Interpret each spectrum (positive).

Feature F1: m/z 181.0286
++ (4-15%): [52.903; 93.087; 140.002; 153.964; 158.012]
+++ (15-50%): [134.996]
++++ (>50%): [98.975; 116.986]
Reads as calcium adduct ion (CaC6H9N2O2+). It comes off at 33 s.

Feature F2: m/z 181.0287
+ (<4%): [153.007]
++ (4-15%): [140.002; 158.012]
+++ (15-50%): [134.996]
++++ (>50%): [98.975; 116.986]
Reads as calcium adduct ion (CaC6H9N2O2+). It comes off at 38 s.

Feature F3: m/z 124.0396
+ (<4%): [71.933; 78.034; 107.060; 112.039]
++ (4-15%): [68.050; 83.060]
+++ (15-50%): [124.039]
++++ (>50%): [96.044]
C6H6NO2+; most likely C6H5NO2 as [M+H]+. No structure assigned. It comes off at 40 s.
Structure candidates for C6H5NO2 [M+H]+, most likely first: 5-iminocyclohex-3-ene-1,2-dione, N=C1C=CC(=O)C(=O)C1 0.06; 6-iminocyclohex-3-ene-1,2-dione, N=C1CC=CC(=O)C1=O 0.06; other 0.88
Peak formulas, by exact mass: m/z 124.039 C6H6NO2+ (precursor); m/z 96.044 C5H6NO+ (CO lost); m/z 68.050 C4H6N+ (C2O2 lost)

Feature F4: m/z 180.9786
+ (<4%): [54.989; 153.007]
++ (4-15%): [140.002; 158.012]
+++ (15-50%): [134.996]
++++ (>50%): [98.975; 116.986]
Likely inorganic or metal-containing ion. It comes off at 41 s.

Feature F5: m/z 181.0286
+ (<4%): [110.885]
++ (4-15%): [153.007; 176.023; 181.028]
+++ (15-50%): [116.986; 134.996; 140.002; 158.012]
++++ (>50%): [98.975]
Reads as calcium adduct ion (CaC6H9N2O2+). It comes off at 42 s.

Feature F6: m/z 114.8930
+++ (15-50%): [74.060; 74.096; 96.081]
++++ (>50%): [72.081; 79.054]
Not annotated. It comes off at 44 s.

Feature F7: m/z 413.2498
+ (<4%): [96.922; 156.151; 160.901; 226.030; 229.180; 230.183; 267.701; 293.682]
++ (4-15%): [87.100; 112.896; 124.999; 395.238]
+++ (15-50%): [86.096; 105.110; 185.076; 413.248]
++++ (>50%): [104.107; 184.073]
C18H39NO7P+; most likely C18H38NO7P as [M+H]+. No structure assigned. Likely class: Glycerophospholipids. The selected precursor is its M+1 isotope peak. It comes off at 47 s.

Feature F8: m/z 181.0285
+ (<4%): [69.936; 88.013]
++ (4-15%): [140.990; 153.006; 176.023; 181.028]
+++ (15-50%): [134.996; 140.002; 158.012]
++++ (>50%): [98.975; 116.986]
Reads as calcium adduct ion (CaC6H9N2O2+). It comes off at 48 s.

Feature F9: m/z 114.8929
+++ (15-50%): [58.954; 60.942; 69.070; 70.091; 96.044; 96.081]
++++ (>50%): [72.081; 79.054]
No annotation. It comes off at 49 s.

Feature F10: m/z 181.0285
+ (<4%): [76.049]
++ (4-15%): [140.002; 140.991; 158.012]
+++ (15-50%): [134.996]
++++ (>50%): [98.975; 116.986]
Reads as calcium adduct ion (CaC6H9N2O2+). It comes off at 53 s.

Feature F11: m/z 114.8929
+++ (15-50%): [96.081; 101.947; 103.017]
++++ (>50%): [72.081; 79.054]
No annotation. It comes off at 54 s.

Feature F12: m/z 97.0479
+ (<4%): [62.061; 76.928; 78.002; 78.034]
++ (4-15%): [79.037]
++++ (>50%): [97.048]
Mass differences fit H2O to 79.037. It comes off at 55 s.

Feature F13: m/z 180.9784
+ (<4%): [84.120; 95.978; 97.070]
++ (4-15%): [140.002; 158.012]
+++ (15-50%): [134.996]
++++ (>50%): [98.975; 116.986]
Likely inorganic or metal-containing ion. It comes off at 57 s.

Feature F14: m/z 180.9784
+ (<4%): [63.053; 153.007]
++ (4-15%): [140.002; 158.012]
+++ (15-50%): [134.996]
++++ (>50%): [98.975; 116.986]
Likely inorganic or metal-containing ion. It comes off at 62 s.

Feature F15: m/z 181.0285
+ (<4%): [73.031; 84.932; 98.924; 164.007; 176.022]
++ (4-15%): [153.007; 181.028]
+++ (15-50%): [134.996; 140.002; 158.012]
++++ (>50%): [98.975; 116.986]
Reads as calcium adduct ion (CaC6H9N2O2+). It comes off at 64 s.

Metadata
MS platform: Thermo Fusion
Sample metadata: run type: standard; material: metabolite standards; method: positive ion mode
Title: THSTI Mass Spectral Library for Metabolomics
